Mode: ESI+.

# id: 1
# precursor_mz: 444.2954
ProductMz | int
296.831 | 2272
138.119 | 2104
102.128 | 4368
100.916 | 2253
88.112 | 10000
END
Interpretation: Tentative formulas, best first: C23H42NO7+ (54% of fragment height). By mass alone: 102.128 C6H16N+, 88.112 C5H14N+. The spectrum may be mixed. Eluted at 1116 s. CE 30.

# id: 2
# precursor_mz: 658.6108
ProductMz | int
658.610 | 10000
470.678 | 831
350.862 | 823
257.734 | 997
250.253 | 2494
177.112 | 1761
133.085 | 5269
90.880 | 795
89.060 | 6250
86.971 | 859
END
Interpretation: Tentatively the lipid Cer 41:1;O2 (C41H81NO3, [M+Na]+). The spectrum may be mixed. Eluted at 1117 s. CE 30.
Peak formulas, by exact mass: m/z 250.253 C17H32N+ | m/z 658.610 C41H81NNaO3+ precursor

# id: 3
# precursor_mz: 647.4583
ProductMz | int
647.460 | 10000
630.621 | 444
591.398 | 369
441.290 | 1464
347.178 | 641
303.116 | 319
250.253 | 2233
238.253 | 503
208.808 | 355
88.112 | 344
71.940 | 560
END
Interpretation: Likely formula C42H63O3P ([M+H]+, ion C42H64O3P+). Eluted at 1117 s. CE 30.

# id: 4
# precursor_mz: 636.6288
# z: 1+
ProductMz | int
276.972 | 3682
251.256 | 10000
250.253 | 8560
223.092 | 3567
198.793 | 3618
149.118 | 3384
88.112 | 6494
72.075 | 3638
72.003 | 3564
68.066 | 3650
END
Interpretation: Tentative composition C41H82NO3+. Some main peaks are unassigned, so the spectrum may be mixed. Eluted at 1117 s. CE 30.

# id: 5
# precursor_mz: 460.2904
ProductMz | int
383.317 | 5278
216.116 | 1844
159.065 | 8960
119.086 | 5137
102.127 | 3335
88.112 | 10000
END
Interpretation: By mass alone: 159.065 C7H11O4+, 119.086 C9H11+, 102.127 C6H16N+, 88.112 C5H14N+. The spectrum may be mixed. Eluted at 1117 s. CE 30.

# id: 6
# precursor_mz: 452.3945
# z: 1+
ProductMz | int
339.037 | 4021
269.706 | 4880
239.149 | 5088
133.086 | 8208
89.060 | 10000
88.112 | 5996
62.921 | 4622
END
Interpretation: Tentative composition C24H54NO6+. Likely class: Organooxygen compounds. Eluted at 1117 s. CE 30.
Peak formulas, by exact mass: m/z 239.149 C10H23O6+

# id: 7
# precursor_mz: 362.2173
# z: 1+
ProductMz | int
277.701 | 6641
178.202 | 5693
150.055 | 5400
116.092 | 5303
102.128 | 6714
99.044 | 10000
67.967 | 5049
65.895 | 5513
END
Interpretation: Tentative composition C17H32NO7+. A better scan would help confirm this. Eluted at 1118 s. CE 30.

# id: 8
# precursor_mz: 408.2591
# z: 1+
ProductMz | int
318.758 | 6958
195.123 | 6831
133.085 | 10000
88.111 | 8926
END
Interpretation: Tentative composition C19H38NO8+. A better scan would help confirm this. Eluted at 1118 s. CE 30.
Peak formulas, by exact mass: m/z 88.111 C5H14N+ | m/z 133.085 C6H13O3+ | m/z 195.123 C8H19O5+

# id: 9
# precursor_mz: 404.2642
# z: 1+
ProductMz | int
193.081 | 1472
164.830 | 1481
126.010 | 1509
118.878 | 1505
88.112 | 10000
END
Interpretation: Tentative composition C20H38NO7+. A better scan would help confirm this. Eluted at 1118 s. CE 30.
Peak formulas, by exact mass: m/z 88.112 C5H14N+

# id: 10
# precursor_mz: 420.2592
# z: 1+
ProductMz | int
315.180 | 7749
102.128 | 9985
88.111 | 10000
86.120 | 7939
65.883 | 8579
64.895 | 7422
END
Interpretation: Tentative composition C20H38NO8+. Eluted at 1118 s. CE 30.
Peak formulas, by exact mass: m/z 88.111 C5H14N+ | m/z 102.128 C6H16N+ | m/z 315.180 C16H27O6+

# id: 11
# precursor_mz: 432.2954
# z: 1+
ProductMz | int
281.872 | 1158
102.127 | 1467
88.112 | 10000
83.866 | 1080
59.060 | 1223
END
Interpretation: Tentative composition C22H42NO7+. The spectrum may be mixed. Eluted at 1118 s. CE 30.
Peak formulas, by exact mass: m/z 88.112 C5H14N+ | m/z 102.127 C6H16N+

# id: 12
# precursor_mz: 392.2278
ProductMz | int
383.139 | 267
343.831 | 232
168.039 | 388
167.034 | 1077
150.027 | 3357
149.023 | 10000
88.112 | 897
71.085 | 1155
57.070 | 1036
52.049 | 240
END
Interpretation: Tentative composition C18H34NO8+. This ion alone may not settle the call. The spectrum may be mixed. Eluted at 1118 s. CE 30.
Peak formulas, by exact mass: m/z 57.070 C4H9+ | m/z 71.085 C5H11+ | m/z 88.112 C5H14N+ | m/z 149.023 C8H5O3+ | m/z 167.034 C8H7O4+

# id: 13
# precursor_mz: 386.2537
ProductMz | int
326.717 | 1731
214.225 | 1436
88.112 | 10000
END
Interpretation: Tentative composition C20H36NO6+. The spectrum may be mixed. Eluted at 1118 s. CE 30.
Peak formulas, by exact mass: m/z 88.112 C5H14N+

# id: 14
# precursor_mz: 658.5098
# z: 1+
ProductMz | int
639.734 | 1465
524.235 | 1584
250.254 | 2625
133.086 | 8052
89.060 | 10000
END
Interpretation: Tentatively C13-Alcohol-10-ethoxylate, CCCCCCCCCCCCCOCCOCCOCCOCCOCCOCCOCCOCCOCCOCCO or a related isomer (C33H68O11, [M+NH4]+). Eluted at 1119 s. CE 30.
Peak formulas, by exact mass: m/z 89.060 C4H9O2+ | m/z 133.086 C6H13O3+
Possible structures for C33H68O11 [M+NH4]+ (probability): 0.37 C13-Alcohol-10-ethoxylate, CCCCCCCCCCCCCOCCOCCOCCOCCOCCOCCOCCOCCOCCOCCO | 0.63 not listed

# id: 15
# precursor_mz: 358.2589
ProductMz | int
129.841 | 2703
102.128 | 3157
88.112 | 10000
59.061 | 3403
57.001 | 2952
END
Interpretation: Tentative composition C19H36NO5+. A better scan would help confirm this. The spectrum may be mixed. Eluted at 1119 s. CE 30.
Peak formulas, by exact mass: m/z 88.112 C5H14N+ | m/z 102.128 C6H16N+

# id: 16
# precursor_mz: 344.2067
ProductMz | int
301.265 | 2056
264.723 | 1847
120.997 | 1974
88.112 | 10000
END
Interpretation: Tentative composition C17H30NO6+. This ion alone may not settle the call. The spectrum may be mixed. Eluted at 1119 s. CE 30.
Peak formulas, by exact mass: m/z 88.112 C5H14N+

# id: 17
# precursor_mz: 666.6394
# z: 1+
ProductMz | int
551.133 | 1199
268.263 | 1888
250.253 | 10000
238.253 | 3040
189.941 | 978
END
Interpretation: Probably Cer 42:1;O3, C42H83NO4, as [M+H]+. Eluted at 1119 s. CE 30.
Peak formulas, by exact mass: m/z 238.253 C16H32N+ | m/z 250.253 C17H32N+ | m/z 268.263 C17H34NO+

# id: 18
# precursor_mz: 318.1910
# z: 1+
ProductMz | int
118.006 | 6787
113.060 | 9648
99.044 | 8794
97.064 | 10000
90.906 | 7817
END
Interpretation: Tentative composition C15H28NO6+. Eluted at 1119 s. CE 30.
Peak formulas, by exact mass: m/z 97.064 C6H9O+ | m/z 99.044 C5H7O2+ | m/z 113.060 C6H9O2+

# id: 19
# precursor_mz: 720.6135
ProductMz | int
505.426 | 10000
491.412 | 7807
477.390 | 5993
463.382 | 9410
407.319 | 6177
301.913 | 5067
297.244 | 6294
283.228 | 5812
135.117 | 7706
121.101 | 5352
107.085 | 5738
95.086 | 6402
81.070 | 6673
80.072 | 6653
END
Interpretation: Composition C44H82NO6+; not identified further. Eluted at 1120 s. CE 30.

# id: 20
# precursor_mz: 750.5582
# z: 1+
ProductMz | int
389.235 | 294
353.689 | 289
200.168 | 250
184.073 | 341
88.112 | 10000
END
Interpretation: Tentative formulas, best first: C47H77NO4P+ (90% of fragment height). By mass alone: 88.112 C5H14N+. Eluted at 1120 s. CE 30.

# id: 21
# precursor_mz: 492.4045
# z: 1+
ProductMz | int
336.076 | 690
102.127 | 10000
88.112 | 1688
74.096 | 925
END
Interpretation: Tentative composition C30H54NO4+. Eluted at 1120 s. CE 30.

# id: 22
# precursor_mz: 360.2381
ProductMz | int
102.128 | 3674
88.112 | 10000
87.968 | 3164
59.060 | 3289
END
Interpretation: Tentative composition C18H34NO6+. A better scan would help confirm this. The spectrum may be mixed. Eluted at 1120 s. CE 30.
Peak formulas, by exact mass: m/z 88.112 C5H14N+ | m/z 102.128 C6H16N+

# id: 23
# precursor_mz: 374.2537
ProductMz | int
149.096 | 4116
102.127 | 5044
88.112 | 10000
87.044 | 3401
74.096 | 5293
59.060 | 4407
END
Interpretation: Tentative composition C19H36NO6+. The spectrum may be mixed. Eluted at 1120 s. CE 30.
Peak formulas, by exact mass: m/z 74.096 C4H12N+ | m/z 87.044 C4H7O2+ | m/z 88.112 C5H14N+ | m/z 102.127 C6H16N+ | m/z 149.096 C10H13O+

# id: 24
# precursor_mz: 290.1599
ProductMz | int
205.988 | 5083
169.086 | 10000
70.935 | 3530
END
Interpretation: Composition C13H24NO6+; not identified further. A better scan would help confirm this. Eluted at 1120 s. CE 30.
Peak formulas, by exact mass: m/z 169.086 C9H13O3+

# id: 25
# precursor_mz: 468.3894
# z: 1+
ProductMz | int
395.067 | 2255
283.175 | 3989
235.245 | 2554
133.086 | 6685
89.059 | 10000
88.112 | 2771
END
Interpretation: Tentative composition C24H54NO7+. Likely class: Organooxygen compounds. Eluted at 1120 s. CE 30.
Peak formulas, by exact mass: m/z 283.175 C12H27O7+

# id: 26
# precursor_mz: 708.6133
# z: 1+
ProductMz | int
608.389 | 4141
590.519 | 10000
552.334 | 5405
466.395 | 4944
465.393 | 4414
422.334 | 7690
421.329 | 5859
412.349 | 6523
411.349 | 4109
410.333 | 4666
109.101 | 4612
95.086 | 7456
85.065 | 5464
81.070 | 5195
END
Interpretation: Composition C43H82NO6+; not identified further. Eluted at 1120 s. CE 30.

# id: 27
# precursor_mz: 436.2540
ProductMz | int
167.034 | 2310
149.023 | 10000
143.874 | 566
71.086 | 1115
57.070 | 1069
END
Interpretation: By mass alone: 71.086 C5H11+, 57.070 C4H9+. The spectrum may be mixed. Eluted at 1120 s. CE 30.

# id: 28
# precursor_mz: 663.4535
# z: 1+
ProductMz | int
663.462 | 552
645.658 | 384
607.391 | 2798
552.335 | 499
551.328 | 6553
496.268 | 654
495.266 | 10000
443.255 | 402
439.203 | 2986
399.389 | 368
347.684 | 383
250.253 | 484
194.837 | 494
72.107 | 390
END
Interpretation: [M+H]+ of C42H63O4P, probably Tris(2,4-di-tert-butylphenyl)phosphate, CC(C)(C)c1ccc(OP(=O)(Oc2ccc(C(C)(C)C)cc2C(C)(C)C)Oc2ccc(C(C)(C)C)cc2C(C)(C)C)c(C(C)(C)C)c1. Likely class: Organic phosphoric acids and derivatives. Eluted at 1120 s. CE 30.
Peak formulas, by exact mass: m/z 439.203 C26H32O4P+ | m/z 495.266 C30H40O4P+ | m/z 551.328 C34H48O4P+ | m/z 607.391 C38H56O4P+ (loss of C4H8)
Possible structures for C42H63O4P [M+H]+ (probability): 0.81 Tris(2,4-di-tert-butylphenyl)phosphate, CC(C)(C)c1ccc(OP(=O)(Oc2ccc(C(C)(C)C)cc2C(C)(C)C)Oc2ccc(C(C)(C)C)cc2C(C)(C)C)c(C(C)(C)C)c1 | 0.19 not listed

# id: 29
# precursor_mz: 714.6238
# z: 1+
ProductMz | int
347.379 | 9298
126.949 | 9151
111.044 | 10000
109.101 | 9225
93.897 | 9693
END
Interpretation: Tentative composition C42H84NO7+. Eluted at 1120 s. CE 30.

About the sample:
Sample origin: Caenorhabditis elegans
MS platform: Thermo Orbitrap ID-X Tribrid
Run details: time: day 1 adult; material: whole worms (day 1 adults); genotype: osm-8(dr170) ptr-23(dr180) double mutant; medium: NGM plates with OP50, 51 mM NaCl; method: positive mode lipidomics, C18; chromatography: Reversed phase; Thermo Accucore Vanquish C18+ UHPLC (100 x 2.1mm, 1.5um)
Dataset: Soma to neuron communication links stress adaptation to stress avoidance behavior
